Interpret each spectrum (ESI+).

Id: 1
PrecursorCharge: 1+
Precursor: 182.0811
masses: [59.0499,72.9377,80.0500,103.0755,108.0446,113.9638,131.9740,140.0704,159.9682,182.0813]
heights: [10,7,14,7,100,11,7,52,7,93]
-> C9H12NO3+; most likely C9H11NO3 as [M+H]+. No structure assigned. tR 289 s.
Peak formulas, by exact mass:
- 59.0499: C3H7O+
- 80.0500: C5H6N+
- 108.0446: C6H6NO+
- 140.0704: C7H10NO2+
- 182.0813: precursor
Chance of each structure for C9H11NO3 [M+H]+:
- N-(4-hydroxy-3-methoxyphenyl)acetamide, COc1cc(NC(C)=O)ccc1O 0.49
- none of these 0.51

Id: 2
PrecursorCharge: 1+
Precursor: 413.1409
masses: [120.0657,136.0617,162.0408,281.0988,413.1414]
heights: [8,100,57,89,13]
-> Likely N6-Threonylcarbamoyladenosine, CC(O)C(NC(=O)Nc1ncnc2c1ncn2C1OC(CO)C(O)C1O)C(=O)O (C15H20N6O8, [M+H]+). Likely class: Purine nucleosides. tR 289 s.
Peak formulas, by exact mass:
- 120.0657: C4H10NO3+ from *NC(C(=O)O)C(C)O
- 281.0988: C9H17N2O8+
- 413.1414: precursor
Chance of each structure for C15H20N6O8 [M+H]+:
- N6-Threonylcarbamoyladenosine, CC(O)C(NC(=O)Nc1ncnc2c1ncn2C1OC(CO)C(O)C1O)C(=O)O 0.76
- none of these 0.24

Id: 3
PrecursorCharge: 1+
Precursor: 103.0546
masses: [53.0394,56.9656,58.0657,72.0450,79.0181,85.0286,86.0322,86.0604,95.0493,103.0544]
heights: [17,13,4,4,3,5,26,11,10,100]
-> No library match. No confident formula. tR 290 s.

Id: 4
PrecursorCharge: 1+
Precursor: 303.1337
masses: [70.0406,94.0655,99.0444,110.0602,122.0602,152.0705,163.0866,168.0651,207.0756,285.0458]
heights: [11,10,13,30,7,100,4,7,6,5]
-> Best ion formula, uncertain: C16H19N2O4+. tR 290 s.
Peak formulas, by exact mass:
- 94.0655: C6H8N+
- 99.0444: C5H7O2+
- 110.0602: C6H8NO+
- 122.0602: C7H8NO+
- 152.0705: C8H10NO2+
- 163.0866: C9H11N2O+
- 168.0651: C8H10NO3+

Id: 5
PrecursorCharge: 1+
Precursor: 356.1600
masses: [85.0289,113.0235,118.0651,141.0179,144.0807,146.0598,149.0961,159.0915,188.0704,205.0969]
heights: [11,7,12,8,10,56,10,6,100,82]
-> Best ion formula, uncertain: C19H22N3O4+. tR 291 s.
Peak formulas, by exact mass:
- 85.0289: C4H5O2+
- 113.0235: C5H5O3+
- 118.0651: C8H8N+
- 141.0179: C6H5O4+
- 144.0807: C10H10N+
- 146.0598: C9H8NO+
- 149.0961: C10H13O+
- 159.0915: C10H11N2+
- 188.0704: C11H10NO2+
- 205.0969: C11H13N2O2+
Chance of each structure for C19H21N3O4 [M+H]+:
- Cc1noc(C)c1CCC(=O)NC(Cc1c[nH]c2ccccc12)C(=O)O 0.20
- Cc1ncc(CO)c(CNC(Cc2c[nH]c3ccccc23)C(=O)O)c1O 0.04
- none of these 0.76

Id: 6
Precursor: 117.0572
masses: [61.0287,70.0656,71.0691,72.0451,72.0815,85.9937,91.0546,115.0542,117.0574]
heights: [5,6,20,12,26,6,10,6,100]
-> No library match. No confident formula. tR 291 s.

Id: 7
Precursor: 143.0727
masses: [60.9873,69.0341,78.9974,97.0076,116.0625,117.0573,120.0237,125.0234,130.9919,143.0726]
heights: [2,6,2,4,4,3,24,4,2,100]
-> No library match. No confident formula. Mass differences fit HCN to 116.0625. By mass alone: 69.0341 C4H5O+. tR 291 s.

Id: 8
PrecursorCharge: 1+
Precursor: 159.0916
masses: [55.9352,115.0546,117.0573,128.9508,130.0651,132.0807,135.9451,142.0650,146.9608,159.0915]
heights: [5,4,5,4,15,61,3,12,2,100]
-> C10H11N2+; most likely C10H10N2 as [M+H]+. No structure assigned. tR 292 s.
Peak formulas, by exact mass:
- 115.0546: C9H7+
- 130.0651: C9H8N+
- 132.0807: C9H10N+
- 142.0650: C10H8N+
- 159.0915: precursor
Chance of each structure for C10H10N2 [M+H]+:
- 1,2,3,4-tetrahydropyrrolo[2,3-b]indole, c1ccc2c3c([nH]c2c1)NCC3 0.15
- none of these 0.85

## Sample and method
Species: Homo sapiens
Study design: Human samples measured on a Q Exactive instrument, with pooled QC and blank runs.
Method: Q Exactive
Project: data grenoble-08-06-2020-blabla
MassIVE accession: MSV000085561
